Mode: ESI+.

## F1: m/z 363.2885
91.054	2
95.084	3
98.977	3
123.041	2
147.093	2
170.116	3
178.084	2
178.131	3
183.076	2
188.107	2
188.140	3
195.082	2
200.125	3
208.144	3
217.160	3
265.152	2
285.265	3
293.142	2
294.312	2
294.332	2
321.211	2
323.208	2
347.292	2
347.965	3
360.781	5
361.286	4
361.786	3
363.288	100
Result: Best ion formula, uncertain: C23H39O3+. This scan alone may not settle the call. Retention 5.7 min.

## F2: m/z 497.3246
81.071	4
88.043	4
95.084	6
97.101	5	C7H13+
97.114	6
98.983	41	H4O4P+
155.010	100	C3H8O5P+
156.013	16
167.184	4
173.020	19	C3H10O6P+
181.193	5
200.067	4
229.046	11	C6H14O7P+
237.215	4
269.138	4	C14H21O5+
277.266	4
325.302	4
354.193	5
454.287	5
497.319	7	precursor
Result: Probably LPG O-18:1, C24H49O8P, as [M+H]+. This scan alone may not settle the call. (p = 0.82). Retention 5.8 min.

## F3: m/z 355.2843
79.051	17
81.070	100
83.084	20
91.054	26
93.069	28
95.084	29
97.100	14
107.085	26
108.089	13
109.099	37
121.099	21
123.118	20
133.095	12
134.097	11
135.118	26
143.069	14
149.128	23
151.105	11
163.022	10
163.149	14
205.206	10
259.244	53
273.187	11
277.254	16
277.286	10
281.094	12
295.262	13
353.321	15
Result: The ion is C21H39O4+. This scan alone may not settle the call. Retention 5.9 min.

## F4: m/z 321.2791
79.053	6	C6H7+
81.032	4	C5H5O+
81.069	12	C6H9+
83.084	3
87.044	9	C4H7O2+
91.054	4	C7H7+
93.069	6	C7H9+
95.085	14	C7H11+
97.065	3	C6H9O+
97.101	3	C7H13+
107.084	5	C8H11+
109.101	6	C8H13+
113.058	6	C6H9O2+
119.084	5	C9H11+
121.100	6	C9H13+
122.105	2
123.117	4	C9H15+ (loss of C12H22O2)
131.085	2	C10H11+ (loss of C11H26O2)
133.100	5	C10H13+ (loss of C11H24O2)
135.116	8	C10H15+ (loss of C11H22O2)
147.115	3
161.133	3
163.150	4
173.134	2
177.163	2	C13H21+ (loss of C8H16O2)
285.257	3	C21H33+ (loss of 2 H2O)
303.267	8	C21H35O+ (loss of H2O)
321.279	100	precursor
Result: Tentatively the lipid FA 21:3 (C21H36O2, [M+H]+). (p = 0.57). Retention 5.9 min.

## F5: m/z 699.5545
189.124	6	C11H18NaO+
198.127	14
358.263	39	C27H34+•
358.763	19
359.264	4
361.272	100	C23H37O3+
362.274	24
Result: Best ion formula, uncertain: C42H76NaO6+. (p = 0.58). Retention 5.9 min.

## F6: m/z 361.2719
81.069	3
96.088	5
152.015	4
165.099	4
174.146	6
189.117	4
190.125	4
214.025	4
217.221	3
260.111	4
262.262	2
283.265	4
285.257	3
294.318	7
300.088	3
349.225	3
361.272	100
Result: Best ion formula, uncertain: C23H37O3+. This scan alone may not settle the call. Retention 5.9 min.

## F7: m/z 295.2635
87.043	5	C4H7O2+
95.047	20
95.087	7
97.100	4	C7H13+ (loss of C12H22O2)
113.059	100	C6H9O2+ (loss of C13H26)
114.067	5
153.166	5
175.149	5
191.176	5
198.134	4
244.065	4
295.265	43	precursor
Result: The ion is C19H35O2+. This scan alone may not settle the call. (p = 0.94). Retention 5.9 min.

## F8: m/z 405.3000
123.081	6	C8H11O+
151.074	100	C9H11O2+
152.081	19
177.092	5
191.104	13
205.122	5	C13H17O2+
387.295	9
403.277	9
Result: The ion is C25H41O4+. This scan alone may not settle the call. (p = 0.92). Retention 6.0 min.
Structure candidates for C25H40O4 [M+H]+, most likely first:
- 11'-Carboxy-gamma-chromanol, Cc1c(O)cc2c(c1C)OC(C)(CCCC(C)CCCC(C)CCC(=O)O)CC2 (29%)
- CCCCCCC(C)(C)c1cc(O)c2c(c1)OC(C)(CO)C1CCC(CO)CC21 (3%)
- none of these (68%)

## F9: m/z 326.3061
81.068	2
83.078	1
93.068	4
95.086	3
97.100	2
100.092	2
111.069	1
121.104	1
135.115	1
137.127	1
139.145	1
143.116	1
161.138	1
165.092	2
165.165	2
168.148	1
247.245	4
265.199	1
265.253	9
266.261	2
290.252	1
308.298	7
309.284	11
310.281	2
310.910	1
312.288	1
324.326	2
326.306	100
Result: Low-mass fragments fit 97.100 C7H13+. Retention 6.0 min.

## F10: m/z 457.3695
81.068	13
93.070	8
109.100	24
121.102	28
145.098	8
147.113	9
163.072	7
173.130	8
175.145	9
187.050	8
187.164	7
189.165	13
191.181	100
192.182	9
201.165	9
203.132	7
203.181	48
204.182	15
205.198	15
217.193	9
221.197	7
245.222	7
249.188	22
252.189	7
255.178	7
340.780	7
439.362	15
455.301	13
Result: The ion is C30H49O3+. This scan alone may not settle the call. Retention 6.1 min.

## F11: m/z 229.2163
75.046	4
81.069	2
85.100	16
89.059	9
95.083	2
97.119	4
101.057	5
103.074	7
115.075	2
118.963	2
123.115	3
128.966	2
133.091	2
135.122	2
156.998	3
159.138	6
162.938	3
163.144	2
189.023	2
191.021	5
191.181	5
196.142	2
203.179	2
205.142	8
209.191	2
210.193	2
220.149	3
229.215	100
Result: Ion C14H29O2+, likely [M+H]+ of C14H28O2; structure open. Retention 6.1 min.

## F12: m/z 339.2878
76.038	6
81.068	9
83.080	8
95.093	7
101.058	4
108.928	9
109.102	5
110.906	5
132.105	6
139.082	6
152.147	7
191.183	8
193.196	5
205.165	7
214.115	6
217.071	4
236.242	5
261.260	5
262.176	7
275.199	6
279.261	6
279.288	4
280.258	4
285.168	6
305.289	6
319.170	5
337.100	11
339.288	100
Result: Best ion formula, uncertain: C21H39O3+. This scan alone may not settle the call. Retention 6.1 min.

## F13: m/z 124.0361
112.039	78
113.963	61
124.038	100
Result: Reads as inorganic or metal-containing ion. This scan alone may not settle the call. (p = 0.77). Retention 6.1 min.

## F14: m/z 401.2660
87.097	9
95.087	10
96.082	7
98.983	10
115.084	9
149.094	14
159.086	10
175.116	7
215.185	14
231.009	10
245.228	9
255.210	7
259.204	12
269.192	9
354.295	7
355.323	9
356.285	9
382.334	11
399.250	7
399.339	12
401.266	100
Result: Best ion formula, uncertain: C23H38NaO4+. Another ion of the same compound would help confirm this. Retention 6.2 min.

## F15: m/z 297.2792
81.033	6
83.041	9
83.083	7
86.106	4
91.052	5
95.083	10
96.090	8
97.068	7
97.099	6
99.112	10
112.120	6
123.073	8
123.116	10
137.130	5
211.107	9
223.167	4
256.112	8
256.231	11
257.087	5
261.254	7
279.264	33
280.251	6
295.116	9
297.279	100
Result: Ion C19H37O2+, likely [M+H]+ of C19H36O2; structure open. Retention 6.2 min.

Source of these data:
Organism or sample type: Homo sapiens
Acquired on: maXis
Clinical group: liver cirrhosis
Method: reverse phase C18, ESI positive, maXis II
Material: feces
Extract: methanol-water (1:1)
Title: twin study
